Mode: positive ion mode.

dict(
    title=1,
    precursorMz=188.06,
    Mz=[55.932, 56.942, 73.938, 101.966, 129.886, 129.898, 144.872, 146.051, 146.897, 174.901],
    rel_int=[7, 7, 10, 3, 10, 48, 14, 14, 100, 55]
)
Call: Reads as inorganic or metal-containing ion. Elutes at 7.3 min.

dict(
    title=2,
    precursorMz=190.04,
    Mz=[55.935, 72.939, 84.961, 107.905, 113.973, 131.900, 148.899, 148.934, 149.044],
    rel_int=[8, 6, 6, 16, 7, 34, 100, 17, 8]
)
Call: Reads as inorganic or metal-containing ion. Elutes at 7.3 min.

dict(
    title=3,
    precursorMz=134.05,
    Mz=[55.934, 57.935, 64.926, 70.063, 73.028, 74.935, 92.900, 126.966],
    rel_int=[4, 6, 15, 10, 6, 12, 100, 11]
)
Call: Reads as inorganic or metal-containing ion. Elutes at 7.3 min.

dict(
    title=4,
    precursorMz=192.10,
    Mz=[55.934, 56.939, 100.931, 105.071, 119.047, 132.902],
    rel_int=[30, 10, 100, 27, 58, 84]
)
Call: Reads as inorganic or metal-containing ion. This scan alone may not settle the call. Elutes at 7.3 min.

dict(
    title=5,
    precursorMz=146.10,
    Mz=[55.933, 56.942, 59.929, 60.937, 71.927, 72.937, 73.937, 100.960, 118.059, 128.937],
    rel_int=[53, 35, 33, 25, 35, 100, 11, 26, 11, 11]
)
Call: Reads as inorganic or metal-containing ion. Elutes at 7.3 min.

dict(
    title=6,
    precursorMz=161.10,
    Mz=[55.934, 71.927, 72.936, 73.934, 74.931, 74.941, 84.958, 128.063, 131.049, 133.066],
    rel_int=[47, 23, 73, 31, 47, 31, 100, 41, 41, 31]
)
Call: Reads as inorganic or metal-containing ion. This scan alone may not settle the call. Elutes at 7.3 min.

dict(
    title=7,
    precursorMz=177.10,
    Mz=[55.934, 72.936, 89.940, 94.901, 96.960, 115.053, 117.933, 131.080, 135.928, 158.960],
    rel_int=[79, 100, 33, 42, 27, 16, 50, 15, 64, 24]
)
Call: Reads as inorganic or metal-containing ion. Elutes at 7.3 min.

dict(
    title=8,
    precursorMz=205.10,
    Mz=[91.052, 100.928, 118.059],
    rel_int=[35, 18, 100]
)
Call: Reads as inorganic or metal-containing ion. This scan alone may not settle the call. Elutes at 7.3 min.

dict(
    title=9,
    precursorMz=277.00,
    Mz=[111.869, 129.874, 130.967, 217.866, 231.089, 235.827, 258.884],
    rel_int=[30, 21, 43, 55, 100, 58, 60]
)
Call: Reads as inorganic or metal-containing ion. This scan alone may not settle the call. Elutes at 7.3 min.

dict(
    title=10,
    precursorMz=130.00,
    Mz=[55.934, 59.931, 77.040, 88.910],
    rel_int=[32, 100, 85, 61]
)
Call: Reads as inorganic or metal-containing ion. This scan alone may not settle the call. Elutes at 7.3 min.

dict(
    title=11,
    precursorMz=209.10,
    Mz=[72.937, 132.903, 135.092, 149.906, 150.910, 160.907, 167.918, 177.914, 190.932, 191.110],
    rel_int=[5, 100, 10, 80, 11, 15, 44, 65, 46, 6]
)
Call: Reads as inorganic or metal-containing ion. Elutes at 7.3 min.

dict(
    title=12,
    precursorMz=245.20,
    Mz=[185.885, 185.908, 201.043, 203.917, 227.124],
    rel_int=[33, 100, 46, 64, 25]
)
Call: Reads as inorganic or metal-containing ion. This scan alone may not settle the call. Elutes at 7.3 min.

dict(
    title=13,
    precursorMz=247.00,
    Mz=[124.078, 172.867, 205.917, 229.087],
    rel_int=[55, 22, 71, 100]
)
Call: Reads as inorganic or metal-containing ion. This scan alone may not settle the call. Elutes at 7.3 min.

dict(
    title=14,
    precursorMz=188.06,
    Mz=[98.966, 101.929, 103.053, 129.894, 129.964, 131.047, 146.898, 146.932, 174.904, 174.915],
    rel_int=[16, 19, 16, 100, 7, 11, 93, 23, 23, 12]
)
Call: Reads as inorganic or metal-containing ion. Elutes at 7.3 min.

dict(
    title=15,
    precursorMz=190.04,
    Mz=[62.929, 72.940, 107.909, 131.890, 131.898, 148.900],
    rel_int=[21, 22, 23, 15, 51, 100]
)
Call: Reads as inorganic or metal-containing ion. Elutes at 7.3 min.

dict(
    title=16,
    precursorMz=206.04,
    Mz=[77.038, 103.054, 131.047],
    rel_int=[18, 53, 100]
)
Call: Reads as inorganic or metal-containing ion. This scan alone may not settle the call. Elutes at 7.3 min.

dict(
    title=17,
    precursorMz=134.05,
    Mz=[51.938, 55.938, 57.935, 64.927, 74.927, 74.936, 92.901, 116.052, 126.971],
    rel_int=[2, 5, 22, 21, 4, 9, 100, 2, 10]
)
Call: Reads as inorganic or metal-containing ion. Elutes at 7.3 min.

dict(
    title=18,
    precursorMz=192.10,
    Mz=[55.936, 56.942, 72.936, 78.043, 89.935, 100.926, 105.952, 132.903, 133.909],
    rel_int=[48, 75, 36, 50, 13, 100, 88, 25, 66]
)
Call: Reads as inorganic or metal-containing ion. This scan alone may not settle the call. Elutes at 7.3 min.

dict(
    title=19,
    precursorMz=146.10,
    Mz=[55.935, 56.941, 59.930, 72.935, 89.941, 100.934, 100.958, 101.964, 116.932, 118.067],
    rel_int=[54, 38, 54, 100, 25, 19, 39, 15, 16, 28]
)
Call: Reads as inorganic or metal-containing ion. Elutes at 7.3 min.

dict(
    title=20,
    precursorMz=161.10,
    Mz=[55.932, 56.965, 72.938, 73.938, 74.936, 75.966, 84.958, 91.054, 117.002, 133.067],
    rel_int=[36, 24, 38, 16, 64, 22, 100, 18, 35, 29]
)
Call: Reads as inorganic or metal-containing ion. Elutes at 7.3 min.

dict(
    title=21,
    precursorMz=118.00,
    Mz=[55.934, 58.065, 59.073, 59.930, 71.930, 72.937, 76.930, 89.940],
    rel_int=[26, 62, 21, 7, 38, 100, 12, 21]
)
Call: Reads as inorganic or metal-containing ion. Elutes at 7.4 min.

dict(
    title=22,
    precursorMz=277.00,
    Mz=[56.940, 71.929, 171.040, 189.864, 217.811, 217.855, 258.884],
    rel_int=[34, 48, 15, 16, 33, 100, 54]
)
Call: Reads as inorganic or metal-containing ion. This scan alone may not settle the call. Elutes at 7.4 min.

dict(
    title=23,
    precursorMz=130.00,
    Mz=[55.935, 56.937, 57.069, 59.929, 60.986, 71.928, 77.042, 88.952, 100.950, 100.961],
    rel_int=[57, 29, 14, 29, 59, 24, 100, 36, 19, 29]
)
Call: Reads as inorganic or metal-containing ion. This scan alone may not settle the call. Elutes at 7.4 min.

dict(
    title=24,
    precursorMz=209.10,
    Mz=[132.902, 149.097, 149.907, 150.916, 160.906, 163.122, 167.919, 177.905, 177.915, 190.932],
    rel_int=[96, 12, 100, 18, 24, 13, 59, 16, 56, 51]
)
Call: Reads as inorganic or metal-containing ion. Elutes at 7.4 min.

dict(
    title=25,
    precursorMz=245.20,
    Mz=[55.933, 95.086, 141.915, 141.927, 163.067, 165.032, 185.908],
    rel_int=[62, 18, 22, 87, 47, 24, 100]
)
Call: Reads as inorganic or metal-containing ion. This scan alone may not settle the call. Elutes at 7.4 min.

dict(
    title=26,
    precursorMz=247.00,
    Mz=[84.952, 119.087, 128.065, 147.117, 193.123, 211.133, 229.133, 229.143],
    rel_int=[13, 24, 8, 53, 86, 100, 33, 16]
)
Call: Reads as inorganic or metal-containing ion. This scan alone may not settle the call. Elutes at 7.4 min.

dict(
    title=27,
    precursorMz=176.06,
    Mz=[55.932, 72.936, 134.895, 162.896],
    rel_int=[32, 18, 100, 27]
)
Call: Reads as inorganic or metal-containing ion. This scan alone may not settle the call. Elutes at 7.4 min.

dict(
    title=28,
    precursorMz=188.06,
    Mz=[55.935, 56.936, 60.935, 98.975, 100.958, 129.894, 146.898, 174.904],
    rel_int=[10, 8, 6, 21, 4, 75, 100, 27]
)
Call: Reads as inorganic or metal-containing ion. Elutes at 7.4 min.

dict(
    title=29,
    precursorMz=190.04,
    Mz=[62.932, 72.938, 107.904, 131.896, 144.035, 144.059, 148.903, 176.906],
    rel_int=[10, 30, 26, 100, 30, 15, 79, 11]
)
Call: Reads as inorganic or metal-containing ion. Elutes at 7.4 min.

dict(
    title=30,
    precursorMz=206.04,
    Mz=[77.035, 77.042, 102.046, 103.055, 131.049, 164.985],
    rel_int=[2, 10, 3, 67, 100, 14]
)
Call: Reads as inorganic or metal-containing ion. This scan alone may not settle the call. Elutes at 7.4 min.

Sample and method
Organism or sample type: Mus musculus
MS platform: ABI Sciex 5600 TripleTOF
Study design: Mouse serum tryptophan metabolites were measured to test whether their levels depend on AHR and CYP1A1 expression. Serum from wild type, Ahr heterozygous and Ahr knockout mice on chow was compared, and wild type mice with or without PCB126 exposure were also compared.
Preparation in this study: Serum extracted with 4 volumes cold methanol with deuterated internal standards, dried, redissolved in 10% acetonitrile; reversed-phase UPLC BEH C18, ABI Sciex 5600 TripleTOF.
Material: serum
Genotype: wild type
Treatment: untreated control
This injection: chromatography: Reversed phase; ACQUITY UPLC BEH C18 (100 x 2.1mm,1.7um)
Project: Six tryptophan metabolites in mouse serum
